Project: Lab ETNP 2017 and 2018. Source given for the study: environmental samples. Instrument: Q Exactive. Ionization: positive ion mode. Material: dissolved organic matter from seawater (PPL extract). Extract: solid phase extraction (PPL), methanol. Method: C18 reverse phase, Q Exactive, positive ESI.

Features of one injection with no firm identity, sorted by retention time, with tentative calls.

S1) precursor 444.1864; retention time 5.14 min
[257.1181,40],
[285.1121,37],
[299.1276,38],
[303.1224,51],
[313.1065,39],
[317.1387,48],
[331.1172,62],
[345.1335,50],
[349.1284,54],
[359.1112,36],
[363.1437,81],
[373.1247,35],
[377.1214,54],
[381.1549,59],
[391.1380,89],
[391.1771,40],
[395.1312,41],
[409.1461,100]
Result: Fragment formulas: 391.1380 C20H23O8+, 363.1437 C19H23O7+, 331.1172 C18H19O6+. Ion C20H30NO10+, likely [M+NH4]+ of C20H26O10; structure open. Confidence 0.98.

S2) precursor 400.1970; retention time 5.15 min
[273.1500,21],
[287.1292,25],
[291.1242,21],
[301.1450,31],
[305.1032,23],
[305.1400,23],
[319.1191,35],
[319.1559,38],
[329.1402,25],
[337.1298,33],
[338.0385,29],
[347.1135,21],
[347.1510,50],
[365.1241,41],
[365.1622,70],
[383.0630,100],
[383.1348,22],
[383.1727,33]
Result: Ion formula probably C19H30NO8+. A better scan would help confirm this.

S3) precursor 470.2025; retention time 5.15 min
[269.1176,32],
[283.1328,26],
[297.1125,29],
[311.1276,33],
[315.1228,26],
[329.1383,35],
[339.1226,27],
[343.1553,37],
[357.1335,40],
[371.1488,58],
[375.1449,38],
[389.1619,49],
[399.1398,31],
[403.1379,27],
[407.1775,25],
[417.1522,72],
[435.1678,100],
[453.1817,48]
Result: Composition C22H32NO10+; not identified further. Confidence 0.99.

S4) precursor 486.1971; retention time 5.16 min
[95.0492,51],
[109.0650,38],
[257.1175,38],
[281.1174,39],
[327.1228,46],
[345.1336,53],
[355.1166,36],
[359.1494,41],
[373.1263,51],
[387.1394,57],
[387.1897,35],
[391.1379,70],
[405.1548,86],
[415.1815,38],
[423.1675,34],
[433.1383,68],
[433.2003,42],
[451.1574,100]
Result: Composition C22H32NO11+; not identified further. Confidence 0.99.

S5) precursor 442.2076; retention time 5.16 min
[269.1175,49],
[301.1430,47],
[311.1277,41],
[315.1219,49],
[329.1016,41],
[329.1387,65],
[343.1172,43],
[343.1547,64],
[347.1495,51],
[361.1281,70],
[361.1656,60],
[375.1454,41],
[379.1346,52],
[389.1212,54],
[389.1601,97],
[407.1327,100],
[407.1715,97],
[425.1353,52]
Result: Neutral losses: H2O + NH3 to 407.1715. Main product ions: 407.1715 C21H27O8+, 389.1601 C21H25O7+. Ion C21H32NO9+, likely [M+NH4]+ of C21H28O9; structure open. Confidence 0.91.

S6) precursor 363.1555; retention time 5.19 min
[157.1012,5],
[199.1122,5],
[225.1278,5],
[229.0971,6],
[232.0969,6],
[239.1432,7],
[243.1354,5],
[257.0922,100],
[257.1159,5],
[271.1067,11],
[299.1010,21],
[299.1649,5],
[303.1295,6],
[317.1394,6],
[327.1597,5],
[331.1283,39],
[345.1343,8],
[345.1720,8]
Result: Neutral losses: CH4O to 331.1283. Fragment formulas: 331.1283 C17H19N2O5+, 257.0922 C14H13N2O3+. Ion C18H23N2O6+, likely [M+H]+ of C18H22N2O6; structure open. Confidence 0.78.

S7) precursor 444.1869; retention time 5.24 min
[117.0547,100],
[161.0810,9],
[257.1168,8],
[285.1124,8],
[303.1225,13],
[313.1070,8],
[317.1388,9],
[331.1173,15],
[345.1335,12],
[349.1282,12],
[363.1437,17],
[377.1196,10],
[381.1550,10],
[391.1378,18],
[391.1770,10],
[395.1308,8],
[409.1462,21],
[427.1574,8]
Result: Ion C20H30NO10+, likely [M+NH4]+ of C20H26O10; structure open. Confidence 0.76.

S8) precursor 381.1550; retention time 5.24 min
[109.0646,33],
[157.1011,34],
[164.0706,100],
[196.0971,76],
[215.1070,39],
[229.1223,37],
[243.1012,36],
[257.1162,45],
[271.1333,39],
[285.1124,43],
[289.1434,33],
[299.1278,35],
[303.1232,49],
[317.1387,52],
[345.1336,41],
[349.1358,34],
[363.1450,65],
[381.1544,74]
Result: Neutral losses: H2O to 363.1450, 2 H2O to 345.1336, CH2O2 + H2O to 317.1387. Assigned ions: 363.1450 C19H23O7+, 317.1387 C18H21O5+, 303.1232 C17H19O5+. Ion C19H25O8+, likely [M+H]+ of C19H24O8; structure open. Confidence 0.88.

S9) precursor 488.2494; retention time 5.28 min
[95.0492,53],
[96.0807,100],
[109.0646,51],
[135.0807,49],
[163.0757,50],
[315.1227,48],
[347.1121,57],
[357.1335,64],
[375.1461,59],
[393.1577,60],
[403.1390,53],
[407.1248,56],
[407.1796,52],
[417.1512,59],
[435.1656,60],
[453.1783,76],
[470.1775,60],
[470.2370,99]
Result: Ion formula probably C23H38NO10+. Confidence 0.74.
Ranked candidates for C23H37NO10 [M+H]+: 0.13 C=C1CC(OC)(C(O)C(=O)NC2OCOC3C2OC2COC(C)(C)OC2C3OC)OC(C)C1C; 0.87 something else

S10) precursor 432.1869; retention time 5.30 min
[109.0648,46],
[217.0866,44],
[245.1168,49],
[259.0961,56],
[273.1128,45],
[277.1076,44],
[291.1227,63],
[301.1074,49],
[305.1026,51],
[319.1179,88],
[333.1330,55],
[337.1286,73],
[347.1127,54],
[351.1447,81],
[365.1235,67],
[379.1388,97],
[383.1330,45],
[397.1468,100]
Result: Fragments: 379.1388 C19H23O8+, 319.1179 C17H19O6+. Ion C19H30NO10+, likely [M+NH4]+ of C19H26O10; structure open. Confidence 0.91.

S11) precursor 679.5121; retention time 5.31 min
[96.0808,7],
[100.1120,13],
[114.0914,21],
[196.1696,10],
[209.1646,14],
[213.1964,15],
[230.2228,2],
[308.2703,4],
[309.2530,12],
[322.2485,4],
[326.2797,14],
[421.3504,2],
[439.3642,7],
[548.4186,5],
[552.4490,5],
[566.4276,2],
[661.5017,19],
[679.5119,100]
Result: Neutral losses: H2O to 661.5017. Fragment formulas: 661.5017 C36H65N6O5+, 114.0914 C6H12NO+. Ion C36H67N6O6+, likely [M+H]+ of C36H66N6O6; structure open. Confidence 0.82.

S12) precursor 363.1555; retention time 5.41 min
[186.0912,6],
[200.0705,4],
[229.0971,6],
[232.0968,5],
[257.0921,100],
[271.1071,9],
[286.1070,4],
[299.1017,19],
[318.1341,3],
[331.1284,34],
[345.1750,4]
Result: Neutral losses: CH4O to 331.1284. Ion C18H23N2O6+, likely [M+H]+ of C18H22N2O6; structure open. Confidence 0.79.

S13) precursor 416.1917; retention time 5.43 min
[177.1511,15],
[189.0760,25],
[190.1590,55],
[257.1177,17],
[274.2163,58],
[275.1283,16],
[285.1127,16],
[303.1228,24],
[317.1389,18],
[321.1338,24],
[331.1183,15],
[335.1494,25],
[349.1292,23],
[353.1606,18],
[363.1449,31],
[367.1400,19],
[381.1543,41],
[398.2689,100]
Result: Neutral losses: H2O + NH3 to 381.1543. Composition C19H30NO9+; not identified further. Confidence 0.99.

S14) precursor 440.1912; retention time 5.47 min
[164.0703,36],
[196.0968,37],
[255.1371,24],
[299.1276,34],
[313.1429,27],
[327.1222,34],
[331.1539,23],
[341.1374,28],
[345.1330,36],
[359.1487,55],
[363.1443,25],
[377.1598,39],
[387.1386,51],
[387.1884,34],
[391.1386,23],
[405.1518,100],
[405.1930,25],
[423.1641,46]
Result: Neutral losses: NH3 to 423.1641. Composition C21H30NO9+; not identified further. Confidence 1.00.

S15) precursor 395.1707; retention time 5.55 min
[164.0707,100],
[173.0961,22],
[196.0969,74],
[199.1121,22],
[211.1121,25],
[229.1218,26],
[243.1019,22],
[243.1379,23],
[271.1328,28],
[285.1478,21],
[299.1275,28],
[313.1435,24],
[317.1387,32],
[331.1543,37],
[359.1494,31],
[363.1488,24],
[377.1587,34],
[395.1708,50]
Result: Neutral losses: 2 H2O to 359.1494, CH2O2 + H2O to 331.1543. Ion C20H27O8+, likely [M+H]+ of C20H26O8; structure open. Confidence 0.97.

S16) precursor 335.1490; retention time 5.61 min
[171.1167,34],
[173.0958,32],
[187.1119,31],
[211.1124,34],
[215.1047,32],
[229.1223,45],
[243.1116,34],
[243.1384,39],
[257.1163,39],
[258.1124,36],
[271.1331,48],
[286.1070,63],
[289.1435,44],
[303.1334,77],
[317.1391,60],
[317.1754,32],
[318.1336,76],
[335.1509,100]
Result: Neutral losses: H2O to 317.1391, CH2O2 to 289.1435, CH2O2 + H2O to 271.1331, C6H10O5 to 173.0958. Main product ions: 317.1391 C18H21O5+, 289.1435 C17H21O4+, 271.1331 C17H19O3+, 257.1163 C16H17O3+, 243.1384 C16H19O2+, 229.1223 C15H17O2+. Composition C18H23O6+; not identified further. Confidence 0.99.

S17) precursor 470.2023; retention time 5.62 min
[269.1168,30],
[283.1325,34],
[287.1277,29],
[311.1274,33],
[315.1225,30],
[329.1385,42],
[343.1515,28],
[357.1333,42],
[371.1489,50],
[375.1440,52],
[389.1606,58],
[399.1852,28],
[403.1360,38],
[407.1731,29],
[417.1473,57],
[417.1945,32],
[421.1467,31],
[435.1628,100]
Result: Main product ions: 389.1606 C21H25O7+, 375.1440 C20H23O7+. Composition C22H32NO10+; not identified further. Confidence 1.00.

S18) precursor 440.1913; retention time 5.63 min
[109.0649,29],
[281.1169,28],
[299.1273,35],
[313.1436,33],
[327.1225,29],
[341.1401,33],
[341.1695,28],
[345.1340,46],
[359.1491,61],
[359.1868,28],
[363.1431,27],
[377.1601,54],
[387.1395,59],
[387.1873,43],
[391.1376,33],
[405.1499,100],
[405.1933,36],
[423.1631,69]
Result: Composition C21H30NO9+; not identified further. Confidence 1.00.

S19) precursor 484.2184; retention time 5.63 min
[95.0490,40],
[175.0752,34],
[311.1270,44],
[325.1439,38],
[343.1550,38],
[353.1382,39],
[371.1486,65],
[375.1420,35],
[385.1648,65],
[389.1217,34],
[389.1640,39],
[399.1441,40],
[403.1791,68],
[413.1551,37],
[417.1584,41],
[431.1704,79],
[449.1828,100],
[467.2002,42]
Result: Ion C23H34NO10+, likely [M+NH4]+ of C23H30O10; structure open. Confidence 0.87.

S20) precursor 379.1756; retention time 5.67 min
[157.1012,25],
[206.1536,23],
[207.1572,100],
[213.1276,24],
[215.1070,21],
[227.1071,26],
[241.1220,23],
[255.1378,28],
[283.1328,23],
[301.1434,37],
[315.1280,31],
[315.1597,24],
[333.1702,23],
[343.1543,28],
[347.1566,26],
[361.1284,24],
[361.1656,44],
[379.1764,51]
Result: Neutral losses: H2O to 361.1656, 2 H2O to 343.1543, CH2O2 to 333.1702, CH2O2 + H2O to 315.1597. Fragments: 361.1656 C20H25O6+, 343.1543 C20H23O5+, 301.1434 C18H21O4+, 255.1378 C17H19O2+. Ion C20H27O7+, likely [M+H]+ of C20H26O7; structure open. Confidence 0.93.

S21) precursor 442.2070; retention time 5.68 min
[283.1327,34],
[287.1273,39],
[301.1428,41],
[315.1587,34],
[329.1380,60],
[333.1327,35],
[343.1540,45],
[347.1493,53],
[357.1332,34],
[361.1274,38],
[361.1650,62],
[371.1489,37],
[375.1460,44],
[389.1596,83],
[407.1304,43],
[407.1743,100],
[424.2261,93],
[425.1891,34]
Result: Ion C21H32NO9+, likely [M+NH4]+ of C21H28O9; structure open. Confidence 0.96.

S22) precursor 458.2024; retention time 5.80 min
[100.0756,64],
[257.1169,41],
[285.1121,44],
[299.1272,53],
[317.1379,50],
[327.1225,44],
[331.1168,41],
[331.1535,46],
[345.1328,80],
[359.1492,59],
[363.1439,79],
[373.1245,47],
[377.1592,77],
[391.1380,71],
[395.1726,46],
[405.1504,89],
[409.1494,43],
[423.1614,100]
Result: Composition C21H32NO10+; not identified further. Confidence 1.00.

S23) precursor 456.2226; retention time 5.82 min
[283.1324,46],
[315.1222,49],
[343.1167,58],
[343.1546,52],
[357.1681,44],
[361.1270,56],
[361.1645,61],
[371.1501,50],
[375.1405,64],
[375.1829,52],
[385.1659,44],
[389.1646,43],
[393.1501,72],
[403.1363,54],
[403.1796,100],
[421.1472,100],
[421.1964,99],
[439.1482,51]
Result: Main product ions: 361.1645 C20H25O6+, 343.1167 C19H19O6+. Composition C22H34NO9+; not identified further.

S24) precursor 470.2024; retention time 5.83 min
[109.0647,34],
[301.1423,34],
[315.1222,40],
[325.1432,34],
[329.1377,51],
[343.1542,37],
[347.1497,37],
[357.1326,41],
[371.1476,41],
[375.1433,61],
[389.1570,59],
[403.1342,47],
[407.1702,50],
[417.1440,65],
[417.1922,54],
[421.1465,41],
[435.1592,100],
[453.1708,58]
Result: Fragments: 375.1433 C20H23O7+, 329.1377 C19H21O5+. Ion C22H32NO10+, likely [M+NH4]+ of C22H28O10; structure open. Confidence 0.93.

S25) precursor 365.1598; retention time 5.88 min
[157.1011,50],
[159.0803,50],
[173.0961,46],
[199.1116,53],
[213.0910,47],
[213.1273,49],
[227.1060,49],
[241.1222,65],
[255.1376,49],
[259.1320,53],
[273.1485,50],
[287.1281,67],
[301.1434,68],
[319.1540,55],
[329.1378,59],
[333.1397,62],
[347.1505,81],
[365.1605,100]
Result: Neutral losses: 2 H2O to 329.1378, CH2O2 to 319.1540, CH2O2 + H2O to 301.1434. Fragments: 329.1378 C19H21O5+, 319.1540 C18H23O5+, 301.1434 C18H21O4+, 287.1281 C17H19O4+, 241.1222 C16H17O2+, 199.1116 C14H15O+. Ion C19H25O7+, likely [M+H]+ of C19H24O7; structure open. Confidence 0.94.
